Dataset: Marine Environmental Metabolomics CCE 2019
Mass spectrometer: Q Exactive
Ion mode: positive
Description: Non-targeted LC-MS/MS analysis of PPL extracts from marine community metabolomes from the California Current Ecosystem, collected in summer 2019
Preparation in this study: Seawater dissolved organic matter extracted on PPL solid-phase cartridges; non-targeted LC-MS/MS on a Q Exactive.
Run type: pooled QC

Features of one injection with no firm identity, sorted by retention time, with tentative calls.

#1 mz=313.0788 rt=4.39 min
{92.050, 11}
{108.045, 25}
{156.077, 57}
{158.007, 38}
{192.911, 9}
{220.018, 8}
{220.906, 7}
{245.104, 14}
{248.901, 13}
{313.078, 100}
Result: Tentatively Sulfadimethoxine, COc1cc(NS(=O)(=O)c2ccc(N)cc2)nc(OC)n1 (C12H14N4O4S, [M+H]+). The selected precursor is its M+2 isotope peak.

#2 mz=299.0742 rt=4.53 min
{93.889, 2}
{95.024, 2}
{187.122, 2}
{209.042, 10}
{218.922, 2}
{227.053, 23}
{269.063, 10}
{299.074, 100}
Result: Tentative composition C11H16NaO8+.
Fragment ions: 209.042 = C8H10NaO5+ (C3H6O3 lost) | 227.053 = C8H12NaO6+ (C3H4O2 lost) | 269.063 = C10H14NaO7+ (CH2O lost) | 299.074 = C11H16NaO8+ precursor

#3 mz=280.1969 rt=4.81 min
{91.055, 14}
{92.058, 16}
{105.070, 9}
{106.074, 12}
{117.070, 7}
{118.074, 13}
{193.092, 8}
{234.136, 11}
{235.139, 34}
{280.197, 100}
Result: Precursor loses C2H7N to 235.139.

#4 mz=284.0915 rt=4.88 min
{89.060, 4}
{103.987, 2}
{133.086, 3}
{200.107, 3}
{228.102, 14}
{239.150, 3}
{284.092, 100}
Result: Ranked ion formulas (unconfirmed): C16H14NO4+, score 0.59. Small ions: 89.060 C4H9O2+.

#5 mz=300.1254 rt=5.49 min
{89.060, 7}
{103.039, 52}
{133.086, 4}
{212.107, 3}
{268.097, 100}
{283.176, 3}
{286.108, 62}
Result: Tentative composition C17H18NO4+.
Fragment ions: 103.039 = C4H7O3+ (C13H11NO lost) | 268.097 = C16H14NO3+ (CH4O lost) | 286.108 = C16H16NO4+ (CH2 lost)

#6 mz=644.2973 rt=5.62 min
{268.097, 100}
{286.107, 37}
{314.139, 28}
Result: Tentative composition C36H42N3O8+. Another ion of the same compound would help confirm this.
Fragment ions: 268.097 = C16H14NO3+ | 286.107 = C16H16NO4+ | 314.139 = C18H20NO4+

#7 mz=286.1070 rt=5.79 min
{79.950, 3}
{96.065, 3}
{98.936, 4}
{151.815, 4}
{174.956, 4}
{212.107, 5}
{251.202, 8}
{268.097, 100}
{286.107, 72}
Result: Tentatively Coumarin 343, O=C(O)c1cc2cc3c4c(c2oc1=O)CCCN4CCC3 (C16H15NO4, [M+H]+).
Fragment ions: 212.107 = C14H14NO+ (C2H2O3 lost) | 268.097 = C16H14NO3+ (H2O lost) | 286.107 = C16H16NO4+ precursor
Structure candidates for C16H15NO4 [M+H]+, most likely first: Coumarin 343, O=C(O)c1cc2cc3c4c(c2oc1=O)CCCN4CCC3, p=61% | Cc1ccc2c(c1)-c1[nH]c(=O)c(C(=O)O)cc1C(C)CO2, p=12% | other, p=27%

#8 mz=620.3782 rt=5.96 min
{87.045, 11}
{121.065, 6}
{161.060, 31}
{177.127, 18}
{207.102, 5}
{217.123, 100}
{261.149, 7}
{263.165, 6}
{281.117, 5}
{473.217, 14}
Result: Likely formula C34H50O9 ([M+NH4]+, ion C34H54NO9+).
Fragment ions: 87.045 = C4H7O2+ | 121.065 = C8H9O+ | 161.060 = C10H9O2+ | 177.127 = C12H17O+ | 207.102 = C12H15O3+ | 217.123 = C14H17O2+ | 261.149 = C16H21O3+ | 263.165 = C16H23O3+ | 281.117 = C18H17O3+
